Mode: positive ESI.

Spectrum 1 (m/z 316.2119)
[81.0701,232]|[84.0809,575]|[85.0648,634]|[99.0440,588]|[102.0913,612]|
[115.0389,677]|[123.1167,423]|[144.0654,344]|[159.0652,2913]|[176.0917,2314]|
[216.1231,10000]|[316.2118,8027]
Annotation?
[M+H]+ of C16H29NO5; best candidate, uncertain: COC(=O)CCC(=O)OCCN1C(C)(C)CC(O)CC1(C)C. Retention 90 s.
Candidates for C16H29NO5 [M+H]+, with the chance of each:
  COC(=O)CCC(=O)OCCN1C(C)(C)CC(O)CC1(C)C, p=66%
  C=C(CC(=O)OC)OOCCN1C(C)(C)CC(O)CC1(C)C, p=6%
  COC(=O)CCC(=O)OCCN1C(C)(C)CCC(O)C1(C)C, p=3%
  other, p=25%
Assigned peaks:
  316.2118 precursor
  216.1231 C10H18NO4+
  176.0917 C7H14NO4+
  159.0652 C7H11O4+
  123.1167 C9H15+
  115.0389 C5H7O3+
  102.0913 C5H12NO+
  99.0440 C5H7O2+
  85.0648 C5H9O+
  84.0809 C5H10N+

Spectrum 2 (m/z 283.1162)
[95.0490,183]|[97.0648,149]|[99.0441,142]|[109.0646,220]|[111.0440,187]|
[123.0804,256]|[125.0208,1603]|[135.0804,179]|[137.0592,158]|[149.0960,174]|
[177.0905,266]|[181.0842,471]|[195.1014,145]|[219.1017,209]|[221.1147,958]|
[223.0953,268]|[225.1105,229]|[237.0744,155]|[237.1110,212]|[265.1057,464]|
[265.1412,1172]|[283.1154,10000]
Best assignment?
Best ion formula, uncertain: C12H20NaO6+. A better scan would help confirm this. Retention 93 s.
Assigned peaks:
  283.1154 precursor
  225.1105 C10H18NaO4+
  221.1147 C11H18NaO3+
  195.1014 C11H15O3+
  181.0842 C8H14NaO3+
  177.0905 C11H13O2+
  149.0960 C10H13O+
  137.0592 C8H9O2+
  135.0804 C9H11O+
  125.0208 C4H6NaO3+
  111.0440 C6H7O2+
  109.0646 C7H9O+
  99.0441 C5H7O2+
  97.0648 C6H9O+
  95.0490 C6H7O+

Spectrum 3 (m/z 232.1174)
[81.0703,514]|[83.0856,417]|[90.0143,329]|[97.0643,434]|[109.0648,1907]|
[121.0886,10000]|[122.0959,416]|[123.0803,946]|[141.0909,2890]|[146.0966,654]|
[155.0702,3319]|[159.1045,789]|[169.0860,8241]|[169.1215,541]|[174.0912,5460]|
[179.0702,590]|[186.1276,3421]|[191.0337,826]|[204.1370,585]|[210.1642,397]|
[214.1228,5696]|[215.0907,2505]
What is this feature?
Ion formula C10H18NO5+; adduct and structure open. A better scan would help confirm this. Retention 93 s.
Assigned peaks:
  215.0907 C10H15O5+
  179.0702 C10H11O3+
  169.0860 C9H13O3+
  155.0702 C8H11O3+
  141.0909 C8H13O2+
  109.0648 C7H9O+
  97.0643 C6H9O+
  83.0856 C6H11+
  81.0703 C6H9+

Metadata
Organism listed for the study: Homo sapiens
Mass spectrometer: Q Exactive
Study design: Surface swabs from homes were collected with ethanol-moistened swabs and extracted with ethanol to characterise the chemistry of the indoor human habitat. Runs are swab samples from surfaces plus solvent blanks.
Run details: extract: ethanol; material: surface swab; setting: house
Title: Homechem LCMS data
